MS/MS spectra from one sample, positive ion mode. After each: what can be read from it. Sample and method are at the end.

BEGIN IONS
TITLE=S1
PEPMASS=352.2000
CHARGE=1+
335.1234 23
334.1335 19
320.1707 38
160.0972 100
149.0600 27 C9H9O2+
146.0815 59
144.1022 27 C7H14NO2+
128.0706 24 C6H10NO2+
87.0443 17 C4H7O2+
84.0447 20 C4H6NO+
END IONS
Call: Best ion formula, uncertain: C19H27N3NaO2+. Confidence 0.53. RT = 175 s

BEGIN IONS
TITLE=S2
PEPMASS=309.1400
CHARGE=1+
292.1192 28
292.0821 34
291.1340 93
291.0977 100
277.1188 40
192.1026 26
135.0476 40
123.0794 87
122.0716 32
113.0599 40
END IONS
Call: Reads as metal adduct ion. Confidence 0.64. RT = 177 s

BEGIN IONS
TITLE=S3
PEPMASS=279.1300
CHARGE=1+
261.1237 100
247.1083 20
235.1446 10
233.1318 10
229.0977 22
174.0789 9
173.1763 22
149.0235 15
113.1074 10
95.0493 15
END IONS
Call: Fragments with one fitting formula: 113.1074 C6H13N2+, 95.0493 C6H7O+. Formula: undetermined. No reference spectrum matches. RT = 177 s

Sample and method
Source given for the study: environmental samples
MS platform: Q Exactive
Study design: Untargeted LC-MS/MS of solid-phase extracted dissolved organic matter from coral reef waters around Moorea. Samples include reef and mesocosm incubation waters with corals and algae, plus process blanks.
Extract: solid-phase extraction (PPL)
Setting: coral reef, Moorea
Material: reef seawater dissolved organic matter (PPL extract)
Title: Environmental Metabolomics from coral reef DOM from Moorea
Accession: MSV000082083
